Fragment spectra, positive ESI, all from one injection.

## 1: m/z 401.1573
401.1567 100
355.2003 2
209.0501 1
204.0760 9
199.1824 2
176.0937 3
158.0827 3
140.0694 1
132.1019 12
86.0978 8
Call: No annotation. Retention time: 149 s.

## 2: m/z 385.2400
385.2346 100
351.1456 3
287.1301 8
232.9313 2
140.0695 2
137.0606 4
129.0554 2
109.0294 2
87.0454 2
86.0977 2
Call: By mass alone: 137.0606 C8H9O2+, 129.0554 C6H9O3+. Retention time: 156 s.

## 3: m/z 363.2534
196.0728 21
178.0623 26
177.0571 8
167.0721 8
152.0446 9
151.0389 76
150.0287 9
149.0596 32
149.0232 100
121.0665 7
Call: [M+H]+ of C22H34O4; probably Diheptyl phthalate, CCCCCCCOC(=O)c1ccccc1C(=O)OCCCCCCC or a near isomer. Class: Benzene and substituted derivatives. Retention time: 159 s.
Structure candidates for C22H34O4 [M+H]+, most likely first: Diheptyl phthalate, CCCCCCCOC(=O)c1ccccc1C(=O)OCCCCCCC: 0.15; 2-O-dodecyl 1-O-ethyl benzene-1,2-dicarboxylate, CCCCCCCCCCCCOC(=O)c1ccccc1C(=O)OCC: 0.09; Diisoheptyl phthalate, CC(C)CCCCOC(=O)c1ccccc1C(=O)OCCCCC(C)C: 0.06; 2-tetradecoxycarbonylbenzoic acid, CCCCCCCCCCCCCCOC(=O)c1ccccc1C(=O)O: 0.05; Hexyl octyl phthalate, CCCCCCCCOC(=O)c1ccccc1C(=O)OCCCCCC: 0.03; none of these: 0.62
Peak formulas, by exact mass: m/z 149.0232 C8H5O3+; m/z 149.0596 C9H9O2+; m/z 151.0389 C8H7O3+; m/z 178.0623 C10H10O3+•; m/z 196.0728 C10H12O4+•

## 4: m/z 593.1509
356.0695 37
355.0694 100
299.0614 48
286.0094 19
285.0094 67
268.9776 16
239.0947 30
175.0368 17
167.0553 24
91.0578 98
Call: Reads as siloxane background ion. Retention time: 167 s.

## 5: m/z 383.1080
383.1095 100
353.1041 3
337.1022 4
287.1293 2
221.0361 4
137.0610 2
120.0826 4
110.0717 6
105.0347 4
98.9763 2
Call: Neutral losses: CH2O2 to 337.1022. Retention time: 169 s.

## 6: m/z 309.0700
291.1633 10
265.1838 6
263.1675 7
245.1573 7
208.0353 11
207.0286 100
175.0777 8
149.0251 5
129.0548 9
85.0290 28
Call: By mass alone: 129.0548 C6H9O3+, 85.0290 C4H5O2+. Formula candidates: C14H14FN2O3S+ (score 0.16, explains 51%). Retention time: 174 s.

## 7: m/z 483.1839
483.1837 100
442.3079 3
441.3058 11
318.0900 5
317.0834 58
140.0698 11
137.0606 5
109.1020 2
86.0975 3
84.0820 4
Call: C21H32NaO11+; most likely C21H32O11 as [M+Na]+. No structure assigned. This scan alone may not settle the call. Retention time: 174 s.
Structure candidates for C21H32O11 [M+Na]+, most likely first: C=C(C)C1CC=C(C(=O)OC2OC(COC3OCC(O)C(O)C3O)C(O)C(O)C2O)CC1: 0.15; CC1(C)C2CC=C(C(=O)OC3OC(COC4OCC(O)C(O)C4O)C(O)C(O)C3O)C1C2: 0.04; none of these: 0.81
Peak formulas, by exact mass: m/z 109.1020 C8H13+; m/z 137.0606 C8H9O2+; m/z 317.0834 C11H18NaO9+; m/z 483.1837 C21H32NaO11+ (precursor)

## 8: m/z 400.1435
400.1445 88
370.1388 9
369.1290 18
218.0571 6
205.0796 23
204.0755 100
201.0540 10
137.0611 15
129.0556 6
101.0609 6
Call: Tentative composition C20H24NaO7+. What was isolated is the M+1 isotope of that ion. Retention time: 175 s.

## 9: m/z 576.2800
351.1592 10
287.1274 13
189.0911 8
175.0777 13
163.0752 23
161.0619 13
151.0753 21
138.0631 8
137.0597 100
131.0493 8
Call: Tentatively COc1cc(CC(CO)C(CO)Cc2ccc(OC(CO)C(O)c3ccc(O)c(OC)c3)c(OC)c2)ccc1O or a related isomer (C30H38O10, [M+NH4]+). Class: Dibenzylbutane lignans. Retention time: 179 s.
Structure candidates for C30H38O10 [M+NH4]+, most likely first: COc1cc(CC(CO)C(CO)Cc2ccc(OC(CO)C(O)c3ccc(O)c(OC)c3)c(OC)c2)ccc1O: 0.33; none of these: 0.67
Peak formulas, by exact mass: m/z 131.0493 C9H7O+; m/z 137.0597 C8H9O2+; m/z 151.0753 C9H11O2+; m/z 163.0752 C10H11O2+; m/z 189.0911 C12H13O2+; m/z 287.1274 C17H19O4+; m/z 351.1592 C22H23O4+

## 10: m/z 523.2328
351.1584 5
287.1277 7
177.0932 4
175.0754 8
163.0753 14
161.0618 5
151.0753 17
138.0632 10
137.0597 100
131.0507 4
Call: C30H35O8+; most likely C30H34O8 as [M+H]+. No structure assigned. Retention time: 179 s.
Peak formulas, by exact mass: m/z 137.0597 C8H9O2+; m/z 151.0753 C9H11O2+; m/z 163.0753 C10H11O2+; m/z 175.0754 C11H11O2+; m/z 287.1277 C17H19O4+; m/z 351.1584 C22H23O4+

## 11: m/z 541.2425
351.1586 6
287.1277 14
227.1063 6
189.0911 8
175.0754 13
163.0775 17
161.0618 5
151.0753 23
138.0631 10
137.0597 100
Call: C30H37O9+; most likely C30H36O9 as [M+H]+. No structure assigned. Retention time: 179 s.
Peak formulas, by exact mass: m/z 137.0597 C8H9O2+; m/z 151.0753 C9H11O2+; m/z 175.0754 C11H11O2+; m/z 189.0911 C12H13O2+; m/z 227.1063 C15H15O2+; m/z 287.1277 C17H19O4+; m/z 351.1586 C22H23O4+

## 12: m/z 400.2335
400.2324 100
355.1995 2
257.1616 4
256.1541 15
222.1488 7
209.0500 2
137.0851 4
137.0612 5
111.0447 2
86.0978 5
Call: C20H34NO7+; most likely C20H33NO7 as [M+H]+. No structure assigned. Retention time: 180 s.
Structure candidates for C20H33NO7 [M+H]+, most likely first: CC(C)C(O)(C(=O)OCC1=CCN2CCC(OC(=O)CC(C)(C)O)C12)C(C)O: 0.15; none of these: 0.85
Peak formulas, by exact mass: m/z 111.0447 C6H7O2+; m/z 222.1488 C13H20NO2+; m/z 256.1541 C13H22NO4+; m/z 355.1995 C18H29NO6+•; m/z 400.2324 C20H34NO7+ (precursor)

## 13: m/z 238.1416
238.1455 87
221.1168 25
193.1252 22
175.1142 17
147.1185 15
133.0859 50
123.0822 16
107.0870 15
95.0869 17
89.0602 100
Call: By mass alone: 89.0602 C4H9O2+. Retention time: 181 s.

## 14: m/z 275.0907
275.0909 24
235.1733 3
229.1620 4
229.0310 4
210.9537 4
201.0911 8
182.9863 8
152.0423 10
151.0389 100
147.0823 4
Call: Formula candidates: C15H15O5+ (score 0.11, explains 28%). Retention time: 186 s.

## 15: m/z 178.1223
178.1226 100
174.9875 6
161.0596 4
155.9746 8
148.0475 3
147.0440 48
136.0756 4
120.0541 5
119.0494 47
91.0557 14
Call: The ion is C11H16NO+. Retention time: 186 s.

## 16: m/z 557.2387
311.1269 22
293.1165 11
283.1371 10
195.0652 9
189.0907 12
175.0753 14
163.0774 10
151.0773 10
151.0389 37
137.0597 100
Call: C30H37O10+; most likely C30H36O10 as [M+H]+. No structure assigned. Retention time: 192 s.
Peak formulas, by exact mass: m/z 137.0597 C8H9O2+; m/z 151.0389 C8H7O3+; m/z 175.0753 C11H11O2+; m/z 189.0907 C12H13O2+; m/z 195.0652 C10H11O4+; m/z 293.1165 C19H17O3+; m/z 311.1269 C19H19O4+

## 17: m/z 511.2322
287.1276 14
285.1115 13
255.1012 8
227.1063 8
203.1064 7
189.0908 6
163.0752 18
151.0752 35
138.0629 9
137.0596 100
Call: Tentative composition C29H35O8+. Retention time: 198 s.
Peak formulas, by exact mass: m/z 137.0596 C8H9O2+; m/z 151.0752 C9H11O2+; m/z 163.0752 C10H11O2+; m/z 189.0908 C12H13O2+; m/z 203.1064 C13H15O2+; m/z 227.1063 C15H15O2+; m/z 255.1012 C16H15O3+; m/z 285.1115 C17H17O4+; m/z 287.1276 C17H19O4+

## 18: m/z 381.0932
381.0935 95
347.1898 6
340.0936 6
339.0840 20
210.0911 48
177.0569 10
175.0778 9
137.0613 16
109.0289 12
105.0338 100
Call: Tentative composition C19H18NaO7+. This scan alone may not settle the call. Retention time: 202 s.
Peak formulas, by exact mass: m/z 105.0338 C7H5O+; m/z 109.0289 C6H5O2+; m/z 339.0840 C17H16NaO6+ (loss of C2H2O); m/z 381.0935 C19H18NaO7+ (precursor)

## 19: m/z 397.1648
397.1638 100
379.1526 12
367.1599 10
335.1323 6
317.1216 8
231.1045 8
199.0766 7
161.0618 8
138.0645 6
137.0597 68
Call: Tentative composition C23H25O6+. Retention time: 204 s.
Peak formulas, by exact mass: m/z 137.0597 C8H9O2+; m/z 199.0766 C13H11O2+; m/z 397.1638 C23H25O6+ (precursor)

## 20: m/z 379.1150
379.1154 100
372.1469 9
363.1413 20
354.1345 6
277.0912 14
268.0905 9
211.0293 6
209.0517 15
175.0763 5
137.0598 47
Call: The ion is C20H20NaO6+. Another ion of the same compound would help confirm this. Retention time: 206 s.

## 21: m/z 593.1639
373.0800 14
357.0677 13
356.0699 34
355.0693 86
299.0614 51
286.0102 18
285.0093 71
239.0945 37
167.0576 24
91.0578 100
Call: Reads as siloxane background ion. Retention time: 209 s.

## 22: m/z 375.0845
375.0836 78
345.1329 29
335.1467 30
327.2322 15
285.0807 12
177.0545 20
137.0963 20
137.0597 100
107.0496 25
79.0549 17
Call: By mass alone: 137.0963 C9H13O+, 107.0496 C7H7O+, 79.0549 C6H7+. Retention time: 212 s.

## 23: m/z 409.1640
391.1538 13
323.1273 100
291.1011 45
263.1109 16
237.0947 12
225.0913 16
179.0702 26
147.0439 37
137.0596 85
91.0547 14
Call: Tentative composition C24H25O6+. Retention time: 218 s.
Peak formulas, by exact mass: m/z 91.0547 C7H7+; m/z 137.0596 C8H9O2+; m/z 147.0439 C9H7O2+; m/z 179.0702 C10H11O3+; m/z 225.0913 C15H13O2+; m/z 291.1011 C19H15O3+; m/z 323.1273 C20H19O4+ (loss of C4H6O2); m/z 391.1538 C24H23O5+ (loss of H2O)

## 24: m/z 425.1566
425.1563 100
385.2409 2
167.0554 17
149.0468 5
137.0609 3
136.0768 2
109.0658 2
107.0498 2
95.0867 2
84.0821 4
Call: By mass alone: 107.0498 C7H7O+. Retention time: 222 s.

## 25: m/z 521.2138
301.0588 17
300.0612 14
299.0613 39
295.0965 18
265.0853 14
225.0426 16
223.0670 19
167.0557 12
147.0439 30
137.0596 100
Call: Tentative composition C28H34NaO8+. Retention time: 222 s.
Peak formulas, by exact mass: m/z 137.0596 C8H9O2+; m/z 147.0439 C9H7O2+; m/z 167.0557 C5H11O6+; m/z 265.0853 C17H13O3+; m/z 295.0965 C18H15O4+; m/z 300.0612 C14H13NaO6+•

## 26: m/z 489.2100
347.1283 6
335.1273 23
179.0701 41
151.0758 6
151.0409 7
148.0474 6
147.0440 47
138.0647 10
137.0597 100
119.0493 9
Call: Tentative composition C26H33O9+. Retention time: 224 s.
Peak formulas, by exact mass: m/z 119.0493 C8H7O+; m/z 137.0597 C8H9O2+; m/z 147.0440 C9H7O2+; m/z 151.0758 C9H11O2+; m/z 179.0701 C10H11O3+

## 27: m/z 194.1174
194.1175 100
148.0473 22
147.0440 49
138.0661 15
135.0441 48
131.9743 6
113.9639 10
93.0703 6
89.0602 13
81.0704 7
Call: Tentative composition C11H16NO2+. Retention time: 226 s.

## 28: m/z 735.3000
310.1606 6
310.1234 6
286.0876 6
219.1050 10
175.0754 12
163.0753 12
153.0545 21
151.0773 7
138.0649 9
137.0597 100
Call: C40H47O13+; most likely C40H46O13 as [M+H]+. No structure assigned. Retention time: 228 s.
Peak formulas, by exact mass: m/z 137.0597 C8H9O2+; m/z 153.0545 C8H9O3+; m/z 163.0753 C10H11O2+; m/z 175.0754 C11H11O2+

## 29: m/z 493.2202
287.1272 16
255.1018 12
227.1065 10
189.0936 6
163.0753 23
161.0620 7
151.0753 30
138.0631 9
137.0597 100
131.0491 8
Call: Tentative composition C29H33O7+. Retention time: 229 s.
Peak formulas, by exact mass: m/z 131.0491 C9H7O+; m/z 137.0597 C8H9O2+; m/z 151.0753 C9H11O2+; m/z 163.0753 C10H11O2+; m/z 227.1065 C15H15O2+; m/z 255.1018 C16H15O3+; m/z 287.1272 C17H19O4+

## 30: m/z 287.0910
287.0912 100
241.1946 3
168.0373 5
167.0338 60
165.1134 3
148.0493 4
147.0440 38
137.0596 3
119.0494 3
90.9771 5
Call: Likely Sakuranetin, COc1cc(O)c2c(c1)OC(c1ccc(O)cc1)CC2=O (C16H14O5, [M+H]+). Class: Flavonoids. Retention time: 232 s.
Structure candidates for C16H14O5 [M+H]+, most likely first: Sakuranetin, COc1cc(O)c2c(c1)OC(c1ccc(O)cc1)CC2=O: 0.71; none of these: 0.29
Peak formulas, by exact mass: m/z 119.0494 C8H7O+; m/z 137.0596 C8H9O2+; m/z 147.0440 C9H7O2+; m/z 167.0338 C8H7O4+; m/z 287.0912 C16H15O5+ (precursor)

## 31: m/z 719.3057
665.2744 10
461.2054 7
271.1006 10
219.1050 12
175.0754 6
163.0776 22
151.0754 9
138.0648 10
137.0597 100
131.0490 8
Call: Neutral losses: 3 H2O to 665.2744. Retention time: 233 s.

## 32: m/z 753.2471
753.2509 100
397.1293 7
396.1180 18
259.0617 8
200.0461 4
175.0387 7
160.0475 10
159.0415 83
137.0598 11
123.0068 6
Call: C40H42NaO13+; most likely C40H42O13 as [M+Na]+. No structure assigned. Another ion of the same compound would help confirm this. Retention time: 239 s.
Peak formulas, by exact mass: m/z 137.0598 C8H9O2+; m/z 159.0415 C8H8NaO2+; m/z 175.0387 C10H7O3+; m/z 259.0617 C14H11O5+; m/z 396.1180 C20H21NaO7+•; m/z 397.1293 C22H21O7+; m/z 753.2509 C40H42NaO13+ (precursor)

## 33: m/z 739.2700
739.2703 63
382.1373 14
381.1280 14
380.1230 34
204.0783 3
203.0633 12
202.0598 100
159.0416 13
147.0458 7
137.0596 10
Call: Tentative composition C40H44NaO12+. Retention time: 241 s.
Peak formulas, by exact mass: m/z 137.0596 C8H9O2+; m/z 159.0416 C8H8NaO2+; m/z 202.0598 C10H11NaO3+•; m/z 380.1230 C20H21NaO6+•; m/z 382.1373 C29H18O+•; m/z 739.2703 C40H44NaO12+ (precursor)

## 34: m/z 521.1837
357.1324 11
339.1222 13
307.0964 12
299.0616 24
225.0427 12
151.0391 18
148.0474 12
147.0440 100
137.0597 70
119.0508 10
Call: C29H29O9+; most likely C29H28O9 as [M+H]+. No structure assigned. Retention time: 242 s.
Peak formulas, by exact mass: m/z 137.0597 C8H9O2+; m/z 147.0440 C9H7O2+; m/z 151.0391 C8H7O3+; m/z 307.0964 C19H15O4+; m/z 339.1222 C20H19O5+; m/z 357.1324 C20H21O6+

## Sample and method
Study organism: Homo sapiens
Instrument: Q Exactive
Preparation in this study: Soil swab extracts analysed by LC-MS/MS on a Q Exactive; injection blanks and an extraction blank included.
Material: soil beneath corpse left hip
Health: pre rupture
Setting: pine forest
Treatment: corpse decomposition
Time: 2 days since placement
Study: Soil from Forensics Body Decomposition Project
